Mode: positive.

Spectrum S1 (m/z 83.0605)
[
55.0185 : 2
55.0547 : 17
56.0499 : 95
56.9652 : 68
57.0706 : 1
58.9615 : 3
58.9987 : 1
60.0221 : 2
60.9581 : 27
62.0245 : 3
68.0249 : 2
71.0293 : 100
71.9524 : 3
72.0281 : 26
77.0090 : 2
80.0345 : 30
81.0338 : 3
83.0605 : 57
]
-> Mass differences fit HCN to 56.0499. The ion is C4H7N2+. This scan alone may not settle the call. Much of the strong signal is not assigned to this ion. RT 2.2 min.

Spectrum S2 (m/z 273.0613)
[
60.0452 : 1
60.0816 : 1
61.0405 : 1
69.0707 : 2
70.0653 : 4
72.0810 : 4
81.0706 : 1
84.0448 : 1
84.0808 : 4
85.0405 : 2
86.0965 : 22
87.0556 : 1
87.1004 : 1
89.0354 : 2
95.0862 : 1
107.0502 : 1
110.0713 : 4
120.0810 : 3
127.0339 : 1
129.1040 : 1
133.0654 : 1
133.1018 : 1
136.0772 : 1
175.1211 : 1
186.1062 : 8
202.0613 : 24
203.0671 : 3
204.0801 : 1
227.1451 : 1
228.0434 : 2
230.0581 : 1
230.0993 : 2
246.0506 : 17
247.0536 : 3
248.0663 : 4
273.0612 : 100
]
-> Mass differences fit HCN to 246.0506. Likely formula C12H8N4O4 ([M+H]+, ion C12H9N4O4+). RT 2.2 min.

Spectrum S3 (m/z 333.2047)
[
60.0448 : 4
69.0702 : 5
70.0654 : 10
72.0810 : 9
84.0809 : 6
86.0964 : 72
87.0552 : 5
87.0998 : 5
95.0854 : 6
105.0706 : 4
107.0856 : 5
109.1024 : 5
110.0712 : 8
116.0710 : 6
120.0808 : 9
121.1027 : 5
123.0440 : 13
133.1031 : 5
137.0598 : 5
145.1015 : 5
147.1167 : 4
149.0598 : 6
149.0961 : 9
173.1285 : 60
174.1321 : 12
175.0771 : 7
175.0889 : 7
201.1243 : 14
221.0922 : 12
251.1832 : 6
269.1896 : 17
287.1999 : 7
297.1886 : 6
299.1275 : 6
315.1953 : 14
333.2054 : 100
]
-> Mass differences fit H2O to 315.1953, CH2O2 + H2O to 269.1896. Fragments with one fitting formula: 120.0808 C8H10N+, 116.0710 C5H10NO2+, 95.0854 C7H11+, 86.0964 C5H12N+, 84.0809 C5H10N+, 72.0810 C4H10N+, 70.0654 C4H8N+, 69.0702 C5H9+. Formula: undetermined. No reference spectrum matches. RT 2.2 min.

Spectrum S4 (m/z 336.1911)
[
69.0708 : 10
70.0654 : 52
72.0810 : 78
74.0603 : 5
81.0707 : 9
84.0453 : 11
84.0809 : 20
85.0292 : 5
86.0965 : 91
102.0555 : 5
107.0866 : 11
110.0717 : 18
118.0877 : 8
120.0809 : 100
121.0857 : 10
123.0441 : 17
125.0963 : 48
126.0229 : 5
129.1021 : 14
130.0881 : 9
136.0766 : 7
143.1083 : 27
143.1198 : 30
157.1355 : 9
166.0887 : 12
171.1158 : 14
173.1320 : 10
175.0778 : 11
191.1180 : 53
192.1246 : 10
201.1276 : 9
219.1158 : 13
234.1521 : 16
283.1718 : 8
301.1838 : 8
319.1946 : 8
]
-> Peaks explained: 191.1180 C11H15N2O+, 125.0963 C8H13O+, 120.0809 C8H10N+, 86.0965 C5H12N+, 72.0810 C4H10N+, 70.0654 C4H8N+. [M+H]+ of C17H25N3O4; a weak lead is Ala-Val-Phe, CC(N)C(=O)NC(C(=O)NC(Cc1ccccc1)C(=O)O)C(C)C or something close to it. RT 2.1 min.

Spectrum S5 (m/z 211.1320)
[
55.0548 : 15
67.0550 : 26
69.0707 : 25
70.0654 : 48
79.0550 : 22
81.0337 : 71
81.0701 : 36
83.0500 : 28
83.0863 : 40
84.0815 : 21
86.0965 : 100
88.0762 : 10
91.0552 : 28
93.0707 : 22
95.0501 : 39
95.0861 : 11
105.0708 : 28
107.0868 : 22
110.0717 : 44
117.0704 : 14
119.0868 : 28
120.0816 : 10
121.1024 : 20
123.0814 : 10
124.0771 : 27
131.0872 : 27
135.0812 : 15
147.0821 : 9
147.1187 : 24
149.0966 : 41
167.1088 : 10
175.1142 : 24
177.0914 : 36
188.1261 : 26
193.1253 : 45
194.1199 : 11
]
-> Fragments with one fitting formula: 149.0966 C10H13O+, 105.0708 C8H9+, 95.0501 C6H7O+, 91.0552 C7H7+, 86.0965 C5H12N+, 83.0863 C6H11+, 83.0500 C5H7O+, 81.0701 C6H9+. Formula: undetermined. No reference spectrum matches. RT 2.2 min.

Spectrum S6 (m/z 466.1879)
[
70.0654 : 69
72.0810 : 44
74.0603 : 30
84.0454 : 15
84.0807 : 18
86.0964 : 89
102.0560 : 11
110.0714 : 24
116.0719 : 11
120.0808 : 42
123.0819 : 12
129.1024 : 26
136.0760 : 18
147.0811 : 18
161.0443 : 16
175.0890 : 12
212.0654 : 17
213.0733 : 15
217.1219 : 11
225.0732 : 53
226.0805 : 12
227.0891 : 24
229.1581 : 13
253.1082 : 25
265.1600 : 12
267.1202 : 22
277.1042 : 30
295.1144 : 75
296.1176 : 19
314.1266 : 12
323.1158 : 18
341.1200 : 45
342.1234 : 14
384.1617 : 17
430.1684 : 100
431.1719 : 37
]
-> Mass differences fit 2 H2O to 430.1684. Fragments with one fitting formula: 120.0808 C8H10N+, 102.0560 C4H8NO2+, 86.0964 C5H12N+, 84.0807 C5H10N+, 84.0454 C4H6NO+, 74.0603 C3H8NO+, 72.0810 C4H10N+, 70.0654 C4H8N+. Formula: undetermined. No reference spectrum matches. RT 2.2 min.

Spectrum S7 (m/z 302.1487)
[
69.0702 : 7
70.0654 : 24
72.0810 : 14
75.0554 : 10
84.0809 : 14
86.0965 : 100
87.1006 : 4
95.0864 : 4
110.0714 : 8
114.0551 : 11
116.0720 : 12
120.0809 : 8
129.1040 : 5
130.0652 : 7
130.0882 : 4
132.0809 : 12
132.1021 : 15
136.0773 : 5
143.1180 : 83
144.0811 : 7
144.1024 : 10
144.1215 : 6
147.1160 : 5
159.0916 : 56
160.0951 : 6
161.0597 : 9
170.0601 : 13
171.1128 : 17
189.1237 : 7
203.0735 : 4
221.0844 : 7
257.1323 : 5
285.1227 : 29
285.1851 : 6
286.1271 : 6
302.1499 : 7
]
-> Mass differences fit NH3 to 285.1227. Fragments: 143.1180 C7H15N2O+, 86.0965 C5H12N+. Likely trp-pro, NC(Cc1c[nH]c2ccccc12)C(=O)N1CCCC1C(=O)O or a close isomer (C16H19N3O3, [M+H]+). RT 2.2 min.
Structure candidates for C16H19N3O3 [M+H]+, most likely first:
0.78 trp-pro, NC(Cc1c[nH]c2ccccc12)C(=O)N1CCCC1C(=O)O
0.22 not listed

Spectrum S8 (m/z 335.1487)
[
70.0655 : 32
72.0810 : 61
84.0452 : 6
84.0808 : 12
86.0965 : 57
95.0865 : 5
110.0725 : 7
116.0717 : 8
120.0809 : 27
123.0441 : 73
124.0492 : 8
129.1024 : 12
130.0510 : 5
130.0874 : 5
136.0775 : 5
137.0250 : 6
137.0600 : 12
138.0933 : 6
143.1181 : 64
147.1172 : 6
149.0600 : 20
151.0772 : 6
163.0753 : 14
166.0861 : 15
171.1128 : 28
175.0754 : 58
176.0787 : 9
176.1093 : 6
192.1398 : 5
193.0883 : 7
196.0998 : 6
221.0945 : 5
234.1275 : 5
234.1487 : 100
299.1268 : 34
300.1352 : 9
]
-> Mass differences fit 2 H2O to 299.1268. Fragments with one fitting formula: 147.1172 C11H15+, 120.0809 C8H10N+, 95.0865 C7H11+, 86.0965 C5H12N+, 84.0808 C5H10N+, 84.0452 C4H6NO+, 72.0810 C4H10N+, 70.0655 C4H8N+. Formula: undetermined. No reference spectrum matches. RT 2.2 min.

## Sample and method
Source: Mus musculus
Instrument: Q-Exactive
Preparation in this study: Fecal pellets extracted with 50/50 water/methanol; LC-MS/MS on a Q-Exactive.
Sample metadata: cage: 2; medium: high-fat diet; genotype: LDLR knockout; time: collection 9; treatment: intermittent hypoxia (IHH); material: feces; extract: 50/50 water/methanol; latitude and longitude as deposited: 32.84 N, 117.26 W; dose: 8 weeks; setting: In chamber
Project: Mouse Fecal Metabolites
